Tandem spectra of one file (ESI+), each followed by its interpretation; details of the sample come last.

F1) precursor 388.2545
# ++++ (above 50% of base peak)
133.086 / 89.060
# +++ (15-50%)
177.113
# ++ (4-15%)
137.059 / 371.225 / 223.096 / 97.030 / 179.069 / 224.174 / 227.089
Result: Low-mass fragments fit 133.086 C6H13O3+, 89.060 C4H9O2+. Formula: undetermined. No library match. Retention time: 198 s.

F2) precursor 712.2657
# ++++ (above 50% of base peak)
145.049 [C6H9O4+] / 231.050 [C9H11O7+] / 127.038 [C6H7O3+] / 249.061 [C9H13O8+]
# +++ (15-50%)
673.234 / 109.028 [C6H5O2+] / 105.017 [C3H5O4+] / 159.029 [C6H7O5+] / 85.030 / 213.038
Result: Likely formula C29H42O19 ([M+NH4]+, ion C29H46NO19+). Estimated probability 0.77. Retention time: 201 s.

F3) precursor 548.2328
# ++++ (above 50% of base peak)
385.148 [C18H25O9+ loss of C6H13NO4] / 223.095
# +++ (15-50%)
247.134 [C15H19O3+] / 265.143 [C15H21O4+] / 386.147
# ++ (4-15%)
217.122 [C14H17O2+] / 229.122 [C15H17O2+] / 127.041 / 224.099 / 199.111 [C14H15O+]
Result: Tentative composition C24H38NO13+. Estimated probability 0.53. Retention time: 200 s.

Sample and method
Sample origin: Solanum lycopersicum
Acquired on: maXis
Preparation in this study: Ethanol-water (19:1) extraction of frozen solid tomato; C18 reverse-phase UHPLC on Bruker maXis Impact, positive ESI, MS and MS/MS.
Organic: yes
Material: tomato fruit
Method: C18 reverse phase, positive ESI, maXis Impact
Setting: Grocery Store
Time: day 4
Treatment: fresh
Extract: ethanol-water (19:1)
Strain: cherry tomato
Title: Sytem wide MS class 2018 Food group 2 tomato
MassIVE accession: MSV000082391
